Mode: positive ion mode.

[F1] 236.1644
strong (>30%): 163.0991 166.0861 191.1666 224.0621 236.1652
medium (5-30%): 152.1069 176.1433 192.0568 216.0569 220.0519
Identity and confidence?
C14H22NO2+; most likely C14H21NO2 as [M+H]+. No structure assigned. Estimated probability 0.85. Eluted at 1134 s.
Assigned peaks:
- m/z 152.1069 C9H14NO+ loss of C5H8O
- m/z 163.0991 C10H13NO+•
- m/z 166.0861 C9H12NO2+ loss of C5H10
- m/z 176.1433 C12H18N+ loss of C2H4O2
- m/z 191.1666 C13H21N+•
- m/z 236.1652 precursor

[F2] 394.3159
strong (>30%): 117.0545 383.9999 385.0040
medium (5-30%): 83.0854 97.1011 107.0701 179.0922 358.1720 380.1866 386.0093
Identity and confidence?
Composition C20H44NO6+; not identified further. This scan alone may not settle the call. Eluted at 1136 s.

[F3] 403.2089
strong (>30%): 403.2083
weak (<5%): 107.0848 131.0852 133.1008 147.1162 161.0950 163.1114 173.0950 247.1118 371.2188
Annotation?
Ion formula probably C21H32NaO6+. Estimated probability 0.68. Eluted at 1140 s.
Possible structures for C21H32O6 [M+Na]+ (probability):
- COC(=O)C1CCCC2C(C)(CC(O)C3=CC(=O)OC3)C(C)CC(O)C12C: 20%
- not listed: 80%
Assigned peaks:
- m/z 107.0848 C8H11+
- m/z 131.0852 C10H11+
- m/z 133.1008 C10H13+
- m/z 147.1162 C11H15+
- m/z 161.0950 C11H13O+
- m/z 163.1114 C11H15O+
- m/z 173.0950 C12H13O+
- m/z 247.1118 C18H15O+
- m/z 403.2083 precursor

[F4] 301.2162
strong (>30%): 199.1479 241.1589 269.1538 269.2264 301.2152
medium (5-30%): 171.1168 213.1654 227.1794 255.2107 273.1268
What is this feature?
Composition C20H29O2+; not identified further. Estimated probability 0.99. Eluted at 1143 s.
Possible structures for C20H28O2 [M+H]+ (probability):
- dehydroabietic acid, CC(C)c1ccc2c(c1)CCC1C(C)(C(=O)O)CCCC21C: 10%
- not listed: 90%
Assigned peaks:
- m/z 171.1168 C13H15+
- m/z 199.1479 C15H19+
- m/z 227.1794 C17H23+ loss of C3H6O2
- m/z 241.1589 C17H21O+ loss of C3H8O
- m/z 255.2107 C19H27+ loss of CH2O2
- m/z 301.2152 precursor

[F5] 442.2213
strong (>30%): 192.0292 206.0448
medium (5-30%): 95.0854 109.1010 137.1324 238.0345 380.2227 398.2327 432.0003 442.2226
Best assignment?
C25H32NO6+; most likely C25H31NO6 as [M+H]+. No structure assigned. Estimated probability 0.86. Eluted at 1144 s.
Assigned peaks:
- m/z 95.0854 C7H11+
- m/z 109.1010 C8H13+
- m/z 137.1324 C10H17+
- m/z 192.0292 C9H6NO4+
- m/z 206.0448 C10H8NO4+
- m/z 238.0345 C10H8NO6+
- m/z 398.2327 C24H32NO4+ loss of CO2
- m/z 442.2226 precursor

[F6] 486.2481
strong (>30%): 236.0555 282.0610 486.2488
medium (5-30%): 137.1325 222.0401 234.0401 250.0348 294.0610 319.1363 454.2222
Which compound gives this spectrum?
C27H36NO7+; most likely C27H35NO7 as [M+H]+. No structure assigned. Estimated probability 0.89. Eluted at 1152 s.
Assigned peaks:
- m/z 137.1325 C10H17+
- m/z 222.0401 C10H8NO5+
- m/z 234.0401 C11H8NO5+
- m/z 236.0555 C11H10NO5+
- m/z 250.0348 C11H8NO6+
- m/z 282.0610 C12H12NO7+
- m/z 294.0610 C13H12NO7+
- m/z 454.2222 C26H32NO6+ loss of CH4O
- m/z 486.2488 precursor

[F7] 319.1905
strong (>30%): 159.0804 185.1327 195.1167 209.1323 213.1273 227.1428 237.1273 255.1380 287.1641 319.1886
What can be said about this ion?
Composition C19H27O4+; not identified further. Estimated probability 1.00. Eluted at 1155 s.
Assigned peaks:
- m/z 159.0804 C11H11O+
- m/z 185.1327 C14H17+
- m/z 209.1323 C16H17+
- m/z 213.1273 C15H17O+
- m/z 227.1428 C16H19O+ loss of C3H8O3
- m/z 237.1273 C17H17O+ loss of C2H10O3
- m/z 255.1380 C17H19O2+ loss of C2H8O2
- m/z 287.1641 C18H23O3+ loss of CH4O
- m/z 319.1886 precursor

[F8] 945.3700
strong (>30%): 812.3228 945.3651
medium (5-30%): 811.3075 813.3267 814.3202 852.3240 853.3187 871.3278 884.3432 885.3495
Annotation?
Mass differences fit C2H4O2 to 885.3495, C5H8O4 to 813.3267. No formula scored well. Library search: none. Eluted at 1164 s.

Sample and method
Source given for the study: environmental samples
MS platform: Q Exactive
Preparation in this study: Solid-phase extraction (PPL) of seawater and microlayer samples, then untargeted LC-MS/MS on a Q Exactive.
Extract: solid-phase extraction (PPL)
Material: dissolved organic matter
Setting: seaspray mesocosm
Title: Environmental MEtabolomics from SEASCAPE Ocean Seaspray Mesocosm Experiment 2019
